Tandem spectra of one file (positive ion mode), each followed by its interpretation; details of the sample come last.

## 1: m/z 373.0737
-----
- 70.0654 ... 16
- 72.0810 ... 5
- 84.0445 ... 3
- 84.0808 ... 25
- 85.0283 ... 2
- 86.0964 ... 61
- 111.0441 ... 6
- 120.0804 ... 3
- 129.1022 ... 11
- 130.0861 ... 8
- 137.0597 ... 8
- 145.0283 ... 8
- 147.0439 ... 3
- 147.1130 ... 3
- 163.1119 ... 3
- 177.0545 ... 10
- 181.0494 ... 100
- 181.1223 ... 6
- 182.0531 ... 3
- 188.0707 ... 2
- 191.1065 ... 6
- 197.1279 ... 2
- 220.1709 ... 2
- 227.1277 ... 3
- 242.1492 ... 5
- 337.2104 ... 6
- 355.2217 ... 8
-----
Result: Fragments with one fitting formula: 86.0964 C5H12N+, 84.0808 C5H10N+, 70.0654 C4H8N+. Often a marker: 86.0964 (leucine or isoleucine immonium), 84.0808 (lysine or pipecolate immonium), 70.0654 (proline immonium); isomers are possible. Retention 2.8 min.

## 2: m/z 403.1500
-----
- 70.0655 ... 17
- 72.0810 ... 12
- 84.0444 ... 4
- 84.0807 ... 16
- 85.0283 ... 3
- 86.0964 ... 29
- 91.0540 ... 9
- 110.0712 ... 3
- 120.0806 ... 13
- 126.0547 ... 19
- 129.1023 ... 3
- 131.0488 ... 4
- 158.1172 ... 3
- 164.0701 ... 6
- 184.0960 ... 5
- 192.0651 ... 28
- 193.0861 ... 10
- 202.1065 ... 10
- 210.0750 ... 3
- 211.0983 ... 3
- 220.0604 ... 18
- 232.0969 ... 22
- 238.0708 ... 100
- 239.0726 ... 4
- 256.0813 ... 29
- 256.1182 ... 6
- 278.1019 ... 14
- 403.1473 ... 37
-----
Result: Fragments with one fitting formula: 126.0547 C6H8NO2+, 86.0964 C5H12N+, 70.0655 C4H8N+. Often a marker: 86.0964 (leucine or isoleucine immonium), 70.0655 (proline immonium); isomers are possible. Formula candidates: C20H23N2O7+ 0.35. Retention 2.7 min.

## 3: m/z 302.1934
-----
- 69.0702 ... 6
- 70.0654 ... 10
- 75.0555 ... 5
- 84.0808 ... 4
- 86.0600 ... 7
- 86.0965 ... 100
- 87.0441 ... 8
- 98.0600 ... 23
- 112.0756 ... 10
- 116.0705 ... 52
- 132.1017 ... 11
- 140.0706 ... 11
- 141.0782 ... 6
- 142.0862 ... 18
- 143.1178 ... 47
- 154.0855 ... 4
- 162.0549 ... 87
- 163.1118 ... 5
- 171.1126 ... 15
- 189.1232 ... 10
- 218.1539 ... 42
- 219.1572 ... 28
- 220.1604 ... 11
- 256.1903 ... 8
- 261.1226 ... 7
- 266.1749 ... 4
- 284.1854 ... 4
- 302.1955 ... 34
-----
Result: Fragments with one fitting formula: 143.1178 C7H15N2O+, 98.0600 C5H8NO+, 86.0965 C5H12N+. Often a marker: 86.0965 (leucine or isoleucine immonium); isomers are possible. Retention 2.7 min.

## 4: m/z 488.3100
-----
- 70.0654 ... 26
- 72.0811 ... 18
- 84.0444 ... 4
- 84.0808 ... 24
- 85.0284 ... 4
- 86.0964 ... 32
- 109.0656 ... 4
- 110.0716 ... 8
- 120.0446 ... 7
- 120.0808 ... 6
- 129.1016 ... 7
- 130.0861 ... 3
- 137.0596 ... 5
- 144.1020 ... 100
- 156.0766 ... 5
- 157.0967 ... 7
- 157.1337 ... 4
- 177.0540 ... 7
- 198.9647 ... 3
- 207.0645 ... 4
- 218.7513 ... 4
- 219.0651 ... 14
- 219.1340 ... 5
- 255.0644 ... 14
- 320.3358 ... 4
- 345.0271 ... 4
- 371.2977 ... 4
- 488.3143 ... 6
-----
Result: Fragments with one fitting formula: 144.1020 C7H14NO2+, 86.0964 C5H12N+, 70.0654 C4H8N+. Often a marker: 86.0964 (leucine or isoleucine immonium), 70.0654 (proline immonium); isomers are possible. Formula candidates: C27H42N3O5+ 0.08. Retention 3.1 min.

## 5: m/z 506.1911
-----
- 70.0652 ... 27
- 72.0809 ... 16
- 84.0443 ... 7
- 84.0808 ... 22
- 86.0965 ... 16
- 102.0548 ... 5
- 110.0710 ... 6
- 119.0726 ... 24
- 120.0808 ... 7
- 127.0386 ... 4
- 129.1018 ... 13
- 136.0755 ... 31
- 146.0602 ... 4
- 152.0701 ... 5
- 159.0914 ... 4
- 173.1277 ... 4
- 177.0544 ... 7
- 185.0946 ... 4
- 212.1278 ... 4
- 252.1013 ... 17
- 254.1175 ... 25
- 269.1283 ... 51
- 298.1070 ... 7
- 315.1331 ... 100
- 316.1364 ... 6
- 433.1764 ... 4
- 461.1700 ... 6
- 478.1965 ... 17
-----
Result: Neutral losses: CO to 478.1965. Main product ions: 315.1331 C17H19N2O4+, 269.1283 C16H17N2O2+. Ion C27H28N3O7+, likely [M+H]+ of C27H27N3O7; structure open. Confidence 0.86. Retention 2.5 min.

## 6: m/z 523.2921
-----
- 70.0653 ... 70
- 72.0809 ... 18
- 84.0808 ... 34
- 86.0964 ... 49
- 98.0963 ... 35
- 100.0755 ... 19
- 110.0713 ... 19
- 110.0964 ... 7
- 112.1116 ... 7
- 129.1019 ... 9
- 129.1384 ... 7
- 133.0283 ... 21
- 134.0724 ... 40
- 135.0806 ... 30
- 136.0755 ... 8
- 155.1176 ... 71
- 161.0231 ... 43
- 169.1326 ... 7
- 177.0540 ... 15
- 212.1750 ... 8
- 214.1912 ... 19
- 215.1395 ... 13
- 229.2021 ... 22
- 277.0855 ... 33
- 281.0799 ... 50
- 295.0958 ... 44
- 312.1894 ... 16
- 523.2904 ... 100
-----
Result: Fragments with one fitting formula: 155.1176 C8H15N2O+, 86.0964 C5H12N+, 70.0653 C4H8N+. Often a marker: 86.0964 (leucine or isoleucine immonium), 70.0653 (proline immonium); isomers are possible. Retention 2.8 min.

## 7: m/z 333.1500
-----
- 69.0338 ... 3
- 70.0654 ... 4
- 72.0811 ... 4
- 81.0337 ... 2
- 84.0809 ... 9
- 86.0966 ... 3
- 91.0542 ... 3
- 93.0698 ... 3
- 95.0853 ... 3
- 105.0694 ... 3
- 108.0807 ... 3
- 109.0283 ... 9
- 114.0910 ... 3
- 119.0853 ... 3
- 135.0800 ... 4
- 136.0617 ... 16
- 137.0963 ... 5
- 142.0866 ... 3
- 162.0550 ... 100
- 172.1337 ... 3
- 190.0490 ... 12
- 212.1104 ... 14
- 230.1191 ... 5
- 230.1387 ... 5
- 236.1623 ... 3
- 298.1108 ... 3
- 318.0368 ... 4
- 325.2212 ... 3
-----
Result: Fragments with one fitting formula: 136.0617 C5H6N5+, 109.0283 C6H5O2+, 84.0809 C5H10N+. Often a marker: 136.0617 (protonated adenine); isomers are possible. Retention 3.1 min.

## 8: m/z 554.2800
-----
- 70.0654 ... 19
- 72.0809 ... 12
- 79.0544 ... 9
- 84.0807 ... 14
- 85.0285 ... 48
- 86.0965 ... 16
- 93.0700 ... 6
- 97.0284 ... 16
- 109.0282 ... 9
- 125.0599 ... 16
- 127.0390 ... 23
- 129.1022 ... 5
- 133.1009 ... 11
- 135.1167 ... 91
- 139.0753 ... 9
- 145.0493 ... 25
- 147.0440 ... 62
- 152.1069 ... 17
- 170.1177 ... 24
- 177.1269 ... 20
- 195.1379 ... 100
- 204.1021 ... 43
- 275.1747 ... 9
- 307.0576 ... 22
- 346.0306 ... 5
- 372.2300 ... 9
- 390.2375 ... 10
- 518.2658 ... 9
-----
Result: Fragments with one fitting formula: 170.1177 C9H16NO2+, 135.1167 C10H15+, 85.0285 C4H5O2+. Retention 3.1 min.

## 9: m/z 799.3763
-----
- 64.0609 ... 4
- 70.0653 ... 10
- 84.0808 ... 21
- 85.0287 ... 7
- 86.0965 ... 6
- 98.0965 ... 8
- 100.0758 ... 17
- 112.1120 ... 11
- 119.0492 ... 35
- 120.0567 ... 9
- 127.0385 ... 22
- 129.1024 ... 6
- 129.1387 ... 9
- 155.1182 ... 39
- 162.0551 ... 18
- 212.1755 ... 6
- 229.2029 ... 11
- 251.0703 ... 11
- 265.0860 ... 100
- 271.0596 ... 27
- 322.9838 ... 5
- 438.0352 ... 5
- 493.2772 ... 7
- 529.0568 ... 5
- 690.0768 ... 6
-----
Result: Fragments with one fitting formula: 155.1182 C8H15N2O+, 100.0758 C5H10NO+, 84.0808 C5H10N+. Often a marker: 84.0808 (lysine or pipecolate immonium); isomers are possible. Retention 2.6 min.

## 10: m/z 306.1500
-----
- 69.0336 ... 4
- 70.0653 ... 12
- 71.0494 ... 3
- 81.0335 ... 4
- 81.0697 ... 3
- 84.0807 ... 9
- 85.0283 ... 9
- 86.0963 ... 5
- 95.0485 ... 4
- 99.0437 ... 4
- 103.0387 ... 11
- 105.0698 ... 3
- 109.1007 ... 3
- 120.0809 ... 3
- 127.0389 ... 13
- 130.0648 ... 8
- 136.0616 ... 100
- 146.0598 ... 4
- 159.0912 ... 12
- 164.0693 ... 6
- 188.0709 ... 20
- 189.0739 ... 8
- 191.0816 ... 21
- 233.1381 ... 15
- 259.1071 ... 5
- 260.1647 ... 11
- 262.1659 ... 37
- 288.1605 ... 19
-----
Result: Fragments with one fitting formula: 136.0616 C5H6N5+, 127.0389 C6H7O3+, 70.0653 C4H8N+. Often a marker: 136.0616 (protonated adenine); isomers are possible. Retention 3.0 min.

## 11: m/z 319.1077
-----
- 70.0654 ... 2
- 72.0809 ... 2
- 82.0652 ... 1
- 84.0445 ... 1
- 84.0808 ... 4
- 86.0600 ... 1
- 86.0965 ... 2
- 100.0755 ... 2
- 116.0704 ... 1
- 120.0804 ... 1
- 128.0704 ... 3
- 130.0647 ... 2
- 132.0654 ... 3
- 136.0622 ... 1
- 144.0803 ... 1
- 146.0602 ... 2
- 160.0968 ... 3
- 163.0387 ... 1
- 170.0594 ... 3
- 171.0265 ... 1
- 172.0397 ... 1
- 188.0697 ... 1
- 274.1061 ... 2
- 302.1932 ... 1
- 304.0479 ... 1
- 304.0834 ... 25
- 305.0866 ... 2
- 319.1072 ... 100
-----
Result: Fragments with one fitting formula: 160.0968 C7H14NO3+, 128.0704 C6H10NO2+, 84.0808 C5H10N+. Formula candidates: C19H15N2O3+ 0.33. Retention 2.6 min.

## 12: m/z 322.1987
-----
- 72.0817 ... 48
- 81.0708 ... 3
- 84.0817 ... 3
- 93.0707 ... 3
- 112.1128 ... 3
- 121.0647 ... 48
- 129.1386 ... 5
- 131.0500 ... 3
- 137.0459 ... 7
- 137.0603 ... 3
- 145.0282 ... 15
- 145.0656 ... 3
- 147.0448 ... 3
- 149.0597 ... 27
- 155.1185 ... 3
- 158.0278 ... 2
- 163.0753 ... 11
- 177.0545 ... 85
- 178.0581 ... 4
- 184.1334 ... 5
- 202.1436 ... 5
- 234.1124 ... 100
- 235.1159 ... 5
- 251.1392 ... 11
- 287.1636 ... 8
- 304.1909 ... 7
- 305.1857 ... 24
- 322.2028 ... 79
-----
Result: Fragments with one fitting formula: 129.1386 C7H17N2+, 121.0647 C8H9O+. Retention 3.1 min.

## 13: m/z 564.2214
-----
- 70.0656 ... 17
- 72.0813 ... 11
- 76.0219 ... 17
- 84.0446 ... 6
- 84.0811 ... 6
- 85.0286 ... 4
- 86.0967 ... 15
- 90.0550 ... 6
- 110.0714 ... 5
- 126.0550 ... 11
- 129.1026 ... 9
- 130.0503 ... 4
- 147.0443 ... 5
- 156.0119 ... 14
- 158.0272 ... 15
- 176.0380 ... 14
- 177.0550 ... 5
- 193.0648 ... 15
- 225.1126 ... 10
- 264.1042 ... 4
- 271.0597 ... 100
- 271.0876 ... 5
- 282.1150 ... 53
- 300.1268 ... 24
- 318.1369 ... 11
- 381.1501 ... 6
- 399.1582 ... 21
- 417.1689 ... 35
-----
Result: Fragments with one fitting formula: 86.0967 C5H12N+, 72.0813 C4H10N+, 70.0656 C4H8N+. Often a marker: 86.0967 (leucine or isoleucine immonium), 70.0656 (proline immonium); isomers are possible. Retention 3.1 min.

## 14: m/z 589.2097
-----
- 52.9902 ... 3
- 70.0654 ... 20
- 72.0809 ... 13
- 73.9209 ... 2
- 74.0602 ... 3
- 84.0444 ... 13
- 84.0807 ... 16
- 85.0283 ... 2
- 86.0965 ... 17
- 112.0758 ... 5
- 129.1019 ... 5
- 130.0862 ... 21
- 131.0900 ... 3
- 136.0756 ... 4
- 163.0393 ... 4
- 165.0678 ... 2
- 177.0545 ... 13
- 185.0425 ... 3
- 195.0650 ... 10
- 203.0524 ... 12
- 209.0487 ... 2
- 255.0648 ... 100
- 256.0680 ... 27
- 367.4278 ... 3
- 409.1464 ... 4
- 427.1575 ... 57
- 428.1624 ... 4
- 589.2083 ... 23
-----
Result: Neutral losses: C6H10O5 to 427.1575. Fragments with one fitting formula: 130.0862 C6H12NO2+, 86.0965 C5H12N+, 70.0654 C4H8N+. Often a marker: 86.0965 (leucine or isoleucine immonium), 70.0654 (proline immonium); isomers are possible. Retention 2.8 min.

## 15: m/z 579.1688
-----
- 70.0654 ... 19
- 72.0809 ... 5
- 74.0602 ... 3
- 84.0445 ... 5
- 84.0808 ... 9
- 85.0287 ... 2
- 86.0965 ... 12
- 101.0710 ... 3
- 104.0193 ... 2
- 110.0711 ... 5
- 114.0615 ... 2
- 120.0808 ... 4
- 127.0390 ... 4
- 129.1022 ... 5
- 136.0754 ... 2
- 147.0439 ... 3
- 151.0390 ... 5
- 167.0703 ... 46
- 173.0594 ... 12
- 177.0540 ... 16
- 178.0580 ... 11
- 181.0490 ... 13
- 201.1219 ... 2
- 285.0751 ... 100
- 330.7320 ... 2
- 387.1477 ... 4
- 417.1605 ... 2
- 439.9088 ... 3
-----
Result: Fragments with one fitting formula: 86.0965 C5H12N+, 84.0808 C5H10N+, 70.0654 C4H8N+. Often a marker: 70.0654 (proline immonium); isomers are possible. Retention 2.8 min.

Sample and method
Source given for the study: C57BL/6N
Mass spectrometer: Q Exactive
Extract: methanol-water (1:1)
Method: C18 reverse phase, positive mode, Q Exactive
Latitude and longitude as deposited: 42.06 N, 87.67 W
Time: pre sleep deprivation
Material: control food
Data set: ONR Primary - Stool
